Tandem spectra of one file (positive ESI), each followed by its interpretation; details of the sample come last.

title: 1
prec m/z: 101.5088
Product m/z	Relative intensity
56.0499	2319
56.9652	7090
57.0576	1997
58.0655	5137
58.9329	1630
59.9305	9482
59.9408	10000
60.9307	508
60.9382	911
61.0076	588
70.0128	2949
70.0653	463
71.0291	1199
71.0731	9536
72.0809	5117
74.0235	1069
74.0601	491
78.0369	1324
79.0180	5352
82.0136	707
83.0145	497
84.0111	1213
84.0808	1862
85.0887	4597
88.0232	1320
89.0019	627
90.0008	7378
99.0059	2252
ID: No formula scored well. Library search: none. tR 56 s.

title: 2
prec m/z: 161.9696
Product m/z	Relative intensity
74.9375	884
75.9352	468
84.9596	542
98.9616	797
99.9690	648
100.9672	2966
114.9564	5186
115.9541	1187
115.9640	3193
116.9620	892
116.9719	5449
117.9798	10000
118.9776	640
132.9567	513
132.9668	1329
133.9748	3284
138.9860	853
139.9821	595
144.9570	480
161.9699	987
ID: Reads as inorganic or metal-containing ion. tR 57 s.

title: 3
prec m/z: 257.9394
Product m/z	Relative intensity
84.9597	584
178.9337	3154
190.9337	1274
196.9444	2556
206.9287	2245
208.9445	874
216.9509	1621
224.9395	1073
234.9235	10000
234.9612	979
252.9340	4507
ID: Reads as inorganic or metal-containing ion. tR 58 s.

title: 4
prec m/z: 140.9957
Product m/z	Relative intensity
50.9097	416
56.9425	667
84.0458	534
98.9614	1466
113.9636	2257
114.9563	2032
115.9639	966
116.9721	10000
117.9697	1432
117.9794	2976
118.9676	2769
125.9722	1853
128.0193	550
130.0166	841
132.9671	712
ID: Reads as inorganic or metal-containing ion. tR 58 s.

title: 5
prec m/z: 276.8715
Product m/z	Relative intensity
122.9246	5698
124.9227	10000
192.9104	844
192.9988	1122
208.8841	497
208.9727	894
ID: Reads as inorganic or metal-containing ion. tR 62 s.

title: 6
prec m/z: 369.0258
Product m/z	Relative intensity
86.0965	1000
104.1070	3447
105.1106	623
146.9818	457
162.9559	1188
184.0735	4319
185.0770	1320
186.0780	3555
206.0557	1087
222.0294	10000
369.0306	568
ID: Low-mass fragments fit 104.1070 C5H14NO+, 86.0965 C5H12N+. Commonly read as 104.1070 (choline), though other structures fit. No formula scored well. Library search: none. tR 65 s.

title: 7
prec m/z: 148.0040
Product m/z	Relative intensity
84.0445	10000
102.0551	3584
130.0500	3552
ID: Composition C2H7NNaO3S+; not identified further. This ion alone may not settle the call. Some main peaks are unassigned, so the spectrum may be mixed. tR 65 s.

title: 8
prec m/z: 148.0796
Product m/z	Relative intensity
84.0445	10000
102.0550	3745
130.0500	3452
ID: [M+H]+ of C5H10N2O3, probably Glutamine, NC(=O)CCC(N)C(=O)O. Class: Carboxylic acids and derivatives. What was isolated is the M+1 isotope of that ion. tR 67 s.

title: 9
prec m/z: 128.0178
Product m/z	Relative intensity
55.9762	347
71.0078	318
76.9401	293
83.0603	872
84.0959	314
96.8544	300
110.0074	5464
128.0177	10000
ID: Losses from the precursor: H2O to 110.0074. No formula scored well. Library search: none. tR 68 s.

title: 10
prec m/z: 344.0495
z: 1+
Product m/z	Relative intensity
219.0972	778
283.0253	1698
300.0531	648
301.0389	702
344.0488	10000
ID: Composition C10H15KN3O8+; not identified further. This ion alone may not settle the call. tR 73 s.

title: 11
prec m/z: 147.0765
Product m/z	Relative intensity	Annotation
60.0447	1139	C2H6NO+ (C3H5NO2 lost)
84.0446	10000	C4H6NO+ (CH5NO2 lost)
88.0393	552	C3H6NO2+ (C2H5NO lost)
101.0709	474	C4H9N2O+ (CH2O2 lost)
102.0551	2189	C4H8NO2+ (CH3NO lost)
106.0502	2294	C3H8NO3+ (C2H3N lost)
130.0501	6006	C5H8NO3+ (NH3 lost)
ID: [M+H]+ of C5H10N2O3, probably Glutamine, NC(=O)CCC(N)C(=O)O. Class: Carboxylic acids and derivatives. tR 74 s.
Structure candidates for C5H10N2O3 [M+H]+, most likely first: Glutamine, NC(=O)CCC(N)C(=O)O 0.89; not listed 0.11

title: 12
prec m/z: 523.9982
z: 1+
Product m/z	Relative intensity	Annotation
97.0286	1028	C5H5O2+
152.0569	10000	C5H6N5O+
ID: Tentatively Guanosine triphosphate, Nc1nc2c(ncn2C2OC(COP(=O)(O)OP(=O)(O)OP(=O)(O)O)C(O)C2O)c(=O)[nH]1 or a related isomer (C10H16N5O14P3, [M+H]+). Class: Purine nucleotides. tR 81 s.
Structure candidates for C10H16N5O14P3 [M+H]+, most likely first: Guanosine triphosphate, Nc1nc2c(ncn2C2OC(COP(=O)(O)OP(=O)(O)OP(=O)(O)O)C(O)C2O)c(=O)[nH]1 0.34; 8-hydroxy-ATP, Nc1ncnc2c1nc(O)n2C1OC(COP(=O)(O)OP(=O)(O)OP(=O)(O)O)C(O)C1O 0.07; Nc1ncnc2c1N1OC1N2C1OC(COP(=O)(O)OP(=O)(O)OP(=O)(O)O)C(O)C1O 0.06; N=c1nc(O)c2ncn(C3OC(COP(=O)(O)OP(=O)(O)O)C(OP(=O)(O)O)C3O)c2[nH]1 0.04; not listed 0.49

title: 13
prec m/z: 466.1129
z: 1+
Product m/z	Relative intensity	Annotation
113.0242	596	C5H5O3+
116.0164	730	C4H6NOS+
144.0120	1593	C5H6NO2S+
154.0319	1503	C7H8NOS+
155.0163	4407	C7H7O2S+
162.0219	3293	C5H8NO3S+
170.0264	814	C7H8NO2S+
179.0471	584
180.9957	1512	C8H5O3S+
198.0225	1526	C8H8NO3S+
203.0487	659
216.0329	2957	C8H10NO4S+
234.0442	1315	C8H12NO5S+
255.0430	1622
257.0574	537
273.0541	1924	C10H13N2O5S+ (C6H11NO6 lost)
319.0594	10000	C11H15N2O7S+ (C5H9NO4 lost)
337.0700	7217	C11H17N2O8S+ (C5H7NO3 lost)
391.0822	2947
403.0786	685
466.1147	2722	C16H24N3O11S+ precursor
ID: C16H24N3O11S+; most likely C16H23N3O11S as [M+H]+. No structure assigned. Class: Carboxylic acids and derivatives. tR 90 s.

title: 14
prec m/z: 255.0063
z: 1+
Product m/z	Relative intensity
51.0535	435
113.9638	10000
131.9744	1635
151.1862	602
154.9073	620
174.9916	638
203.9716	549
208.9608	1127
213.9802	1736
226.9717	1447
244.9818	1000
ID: Reads as inorganic or metal-containing ion. tR 95 s.

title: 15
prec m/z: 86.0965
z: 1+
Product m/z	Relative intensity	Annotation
55.2260	378
67.1787	380
69.0701	1327	C5H9+ (NH3 lost)
73.2486	329
86.0966	10000	C5H12N+ precursor
ID: Composition C5H12N+; not identified further. This scan alone may not settle the call. tR 103 s.

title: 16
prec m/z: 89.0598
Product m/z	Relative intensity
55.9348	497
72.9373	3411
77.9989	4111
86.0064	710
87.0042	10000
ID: Composition C4H9O2+; not identified further. Possibly formed in the source. Some main peaks are unassigned, so the spectrum may be mixed. tR 107 s.

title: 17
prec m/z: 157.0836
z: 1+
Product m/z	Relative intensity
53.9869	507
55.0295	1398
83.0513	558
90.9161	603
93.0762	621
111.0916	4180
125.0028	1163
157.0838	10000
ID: Low-mass fragments fit 111.0916 C6H11N2+. No formula scored well. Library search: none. tR 108 s.

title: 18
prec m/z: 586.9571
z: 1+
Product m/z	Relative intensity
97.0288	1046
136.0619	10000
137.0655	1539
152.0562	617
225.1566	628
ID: Low-mass fragments fit 136.0619 C5H6N5+, 97.0288 C5H5O2+. Commonly read as 136.0619 (protonated adenine), though other structures fit. No formula scored well. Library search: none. tR 119 s.

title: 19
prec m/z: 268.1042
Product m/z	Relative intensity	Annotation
73.0465	420
136.0620	10000	C5H6N5+ (C5H8O4 lost)
178.0728	2227	C7H8N5O+ (C3H6O3 lost)
268.1041	2712	C10H14N5O4+ precursor
ID: C10H14N5O4+; most likely C10H13N5O4 as [M+H]+. No structure assigned. tR 121 s.
Structure candidates for C10H13N5O4 [M+H]+, most likely first: 2-(hydroxymethyl)-5-(2-imino-1H-purin-9-yl)oxolane-3,4-diol, N=c1nc2c(c[nH]1)ncn2C1OC(CO)C(O)C1O 0.08; 2-(6-aminopurin-9-yl)-5-methoxyoxolane-3,4-diol, COC1OC(n2cnc3c(N)ncnc32)C(O)C1O 0.06; Adenosine, Nc1ncnc2c1ncn2C1OC(CO)C(O)C1O 0.05; not listed 0.81

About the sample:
Acquired on: Q Exactive HF
Preparation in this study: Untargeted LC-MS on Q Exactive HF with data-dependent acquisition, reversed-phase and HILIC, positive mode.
Sample: method: reversed-phase LC, positive mode, DDA; run type: pooled QC
Title: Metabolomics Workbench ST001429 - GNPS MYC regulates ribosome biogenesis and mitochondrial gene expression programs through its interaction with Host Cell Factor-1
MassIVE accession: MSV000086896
